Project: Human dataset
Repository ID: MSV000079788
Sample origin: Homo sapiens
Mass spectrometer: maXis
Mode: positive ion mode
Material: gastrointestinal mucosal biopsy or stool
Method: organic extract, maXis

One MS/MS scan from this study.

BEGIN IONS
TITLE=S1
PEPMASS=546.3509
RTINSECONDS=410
104.1070 32 C5H14NO+
121.0640 42 C8H9O+
133.0862 50
146.9798 27
147.0803 22 C10H11O+
165.0888 45 C8H14NaO2+
177.1122 26
209.1162 22 C12H17O3+
247.2042 88 C17H27O+
273.2203 16 C19H29O+
291.2298 100
292.2333 17
341.3020 20 C21H41O3+
403.2308 33
487.2767 78 C23H45NaO7P+ (loss of C3H9N)
488.2800 27
529.3657 19
546.3506 23 C26H54NNaO7P+ precursor
END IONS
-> C26H54NNaO7P+; most likely C26H54NO7P as [M+Na]+. No structure assigned. Class: Glycerophospholipids. This scan alone may not settle the call. Confidence 0.93.
